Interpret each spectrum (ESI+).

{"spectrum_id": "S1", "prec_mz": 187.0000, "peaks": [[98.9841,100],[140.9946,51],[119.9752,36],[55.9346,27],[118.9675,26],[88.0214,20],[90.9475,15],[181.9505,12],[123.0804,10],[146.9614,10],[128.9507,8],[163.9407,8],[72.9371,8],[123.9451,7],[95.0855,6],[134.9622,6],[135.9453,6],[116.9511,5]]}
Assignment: [M+H]+ of C3H7O7P; best candidate, uncertain: 3-phosphoglyceric acid, O=C(O)C(O)COP(=O)(O)O. Confidence 0.64. tR 1.2 min.
Peak assignments: m/z 140.9946 C2H6O5P+ loss of CH2O2; m/z 98.9841 H4O4P+ loss of C3H4O3
Ranked candidates for C3H7O7P [M+H]+: 3-phosphoglyceric acid, O=C(O)C(O)COP(=O)(O)O: 0.64; 2-phosphoglyceric acid, O=C(O)C(CO)OP(=O)(O)O: 0.12; other: 0.24

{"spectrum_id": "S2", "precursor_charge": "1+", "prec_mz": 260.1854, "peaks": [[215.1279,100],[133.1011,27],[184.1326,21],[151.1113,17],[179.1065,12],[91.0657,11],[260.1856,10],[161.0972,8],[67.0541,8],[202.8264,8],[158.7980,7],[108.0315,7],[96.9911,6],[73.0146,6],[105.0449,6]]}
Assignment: Ion formula probably C13H26NO4+. Confidence 0.83. tR 4.6 min.
Peak assignments: m/z 260.1856 C13H26NO4+ precursor; m/z 215.1279 C11H19O4+ loss of C2H7N; m/z 184.1326 C10H18NO2+ loss of C3H8O2; m/z 179.1065 C11H15O2+ loss of C2H11NO2; m/z 151.1113 C10H15O+; m/z 133.1011 C10H13+; m/z 96.9911 C4HO3+; m/z 67.0541 C5H7+

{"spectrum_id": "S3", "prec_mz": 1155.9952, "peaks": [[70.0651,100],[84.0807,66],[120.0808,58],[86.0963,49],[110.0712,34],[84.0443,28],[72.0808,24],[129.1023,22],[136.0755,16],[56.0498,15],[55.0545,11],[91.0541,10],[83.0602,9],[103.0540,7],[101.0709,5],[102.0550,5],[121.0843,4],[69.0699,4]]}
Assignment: Low-mass fragments fit 136.0755 C8H10NO+, 129.1023 C6H13N2O+, 120.0808 C8H10N+, 110.0712 C5H8N3+, 103.0540 C8H7+, 91.0541 C7H7+, 86.0963 C5H12N+, 84.0807 C5H10N+, 84.0443 C4H6NO+, 83.0602 C4H7N2+, 72.0808 C4H10N+, 70.0651 C4H8N+, 56.0498 C3H6N+, 55.0545 C4H7+. Often a marker: 136.0755 (tyrosine immonium), 120.0808 (phenylalanine immonium), 110.0712 (histidine immonium); isomers are possible. No formula scored well. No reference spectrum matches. tR 4.8 min.

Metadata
Organism: Mus musculus
Acquired on: Q Exactive
Sample metadata: extract: 70% methanol; genotype: wild type; material: blood serum
Data set: BAAT knockout mouse metabolome
